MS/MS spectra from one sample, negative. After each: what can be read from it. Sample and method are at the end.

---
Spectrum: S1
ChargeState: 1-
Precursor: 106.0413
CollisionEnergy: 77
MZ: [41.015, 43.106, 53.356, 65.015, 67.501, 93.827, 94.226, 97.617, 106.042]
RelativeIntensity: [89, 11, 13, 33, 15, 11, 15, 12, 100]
ion: [null, null, null, "C3HN2- loss of C2H3N", null, null, null, null, "precursor"]
-> C5H4N3-; most likely C5H5N3 as [M-H]-. No structure assigned. It comes off at 853 s.
Possible structures for C5H5N3 [M-H]- (probability): 5-ethynyl-1H-imidazol-2-amine, C#Cc1cnc(N)[nH]1, p=0.10; CC(CC#N)=NC#N (in silico), p=0.04; something else, p=0.86

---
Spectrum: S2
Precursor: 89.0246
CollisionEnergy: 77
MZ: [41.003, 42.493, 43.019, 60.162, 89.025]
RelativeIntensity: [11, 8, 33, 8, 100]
ion: ["C2HO- loss of CH4O2", null, "C2H3O- loss of CH2O2", null, "precursor"]
-> Composition C3H5O3-; not identified further. It comes off at 854 s.

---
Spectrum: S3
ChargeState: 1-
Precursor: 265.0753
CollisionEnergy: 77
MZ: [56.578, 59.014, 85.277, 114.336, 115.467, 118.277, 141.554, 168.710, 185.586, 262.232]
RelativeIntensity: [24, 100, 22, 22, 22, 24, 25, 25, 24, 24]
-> Composition C10H17O6S-; not identified further. A better scan would help confirm this. Much of the strong signal is not assigned to this ion. It comes off at 854 s.

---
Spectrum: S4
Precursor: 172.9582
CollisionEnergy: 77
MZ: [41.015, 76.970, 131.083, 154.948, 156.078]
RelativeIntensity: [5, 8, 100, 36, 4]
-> Composition C2H5O5S2-; not identified further. A better scan would help confirm this. Much of the strong signal is not assigned to this ion. The spectrum may be mixed. It comes off at 855 s.

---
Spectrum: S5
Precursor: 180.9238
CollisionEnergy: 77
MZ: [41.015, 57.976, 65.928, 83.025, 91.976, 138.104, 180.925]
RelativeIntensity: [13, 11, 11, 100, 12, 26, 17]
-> Unassigned. It comes off at 855 s.

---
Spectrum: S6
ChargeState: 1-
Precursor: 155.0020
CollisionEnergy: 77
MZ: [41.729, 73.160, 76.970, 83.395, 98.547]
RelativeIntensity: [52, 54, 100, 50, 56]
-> Best ion formula, uncertain: C3H7O5S-. A better scan would help confirm this. It comes off at 855 s.

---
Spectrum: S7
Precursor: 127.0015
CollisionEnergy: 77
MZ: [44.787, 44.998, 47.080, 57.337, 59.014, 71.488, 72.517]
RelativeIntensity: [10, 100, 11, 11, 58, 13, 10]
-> Likely salt cluster ion: C3H4O4Na-. It comes off at 856 s.

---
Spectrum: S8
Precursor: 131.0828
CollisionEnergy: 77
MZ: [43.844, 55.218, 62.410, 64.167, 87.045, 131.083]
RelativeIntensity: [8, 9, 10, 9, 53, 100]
ion: [null, null, null, null, "C4H7O2- loss of CH4N2", "precursor"]
-> C5H11N2O2-; most likely C5H12N2O2 as [M-H]-. No structure assigned. A better scan would help confirm this. It comes off at 857 s.

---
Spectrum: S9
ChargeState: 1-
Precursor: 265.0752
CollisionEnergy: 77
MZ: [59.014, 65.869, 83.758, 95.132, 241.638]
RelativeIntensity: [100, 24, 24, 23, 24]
ion: ["C2H3O2-", null, null, null, null]
-> Composition C10H17O6S-; not identified further. A better scan would help confirm this. It comes off at 857 s.

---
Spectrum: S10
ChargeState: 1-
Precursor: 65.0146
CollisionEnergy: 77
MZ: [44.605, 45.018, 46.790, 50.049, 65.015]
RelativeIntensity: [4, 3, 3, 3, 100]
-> Composition C3HN2-; not identified further. This ion alone may not settle the call. It comes off at 858 s.

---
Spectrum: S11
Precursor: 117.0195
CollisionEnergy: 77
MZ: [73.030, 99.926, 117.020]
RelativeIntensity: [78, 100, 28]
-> Composition C4H5O4-; not identified further. The spectrum may be mixed. It comes off at 858 s.

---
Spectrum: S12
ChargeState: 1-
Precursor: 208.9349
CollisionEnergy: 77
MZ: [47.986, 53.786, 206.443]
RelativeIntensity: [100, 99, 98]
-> Best ion formula, uncertain: C2H6ClO5S2-. This ion alone may not settle the call. Much of the strong signal is not assigned to this ion. It comes off at 859 s.

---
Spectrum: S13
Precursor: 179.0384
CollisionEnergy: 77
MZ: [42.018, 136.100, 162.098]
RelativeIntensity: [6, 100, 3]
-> Best ion formula, uncertain: C6H11O4S-. This ion alone may not settle the call. Much of the strong signal is not assigned to this ion. The spectrum may be mixed. It comes off at 859 s.

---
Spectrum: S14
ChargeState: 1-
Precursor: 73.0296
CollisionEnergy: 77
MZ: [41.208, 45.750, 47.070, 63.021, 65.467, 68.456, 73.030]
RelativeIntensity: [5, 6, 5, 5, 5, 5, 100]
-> Composition C3H5O2-; not identified further. A better scan would help confirm this. It comes off at 859 s.

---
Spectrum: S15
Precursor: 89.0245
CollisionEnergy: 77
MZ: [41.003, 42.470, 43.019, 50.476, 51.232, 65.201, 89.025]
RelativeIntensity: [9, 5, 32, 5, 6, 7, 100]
ion: ["C2HO- loss of CH4O2", null, "C2H3O- loss of CH2O2", null, null, null, "precursor"]
-> Composition C3H5O3-; not identified further. It comes off at 860 s.

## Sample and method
Mass spectrometer: Thermo Orbitrap Exploris 240
Run type: pooled QC
Run details: material: Bacterial cells
Study: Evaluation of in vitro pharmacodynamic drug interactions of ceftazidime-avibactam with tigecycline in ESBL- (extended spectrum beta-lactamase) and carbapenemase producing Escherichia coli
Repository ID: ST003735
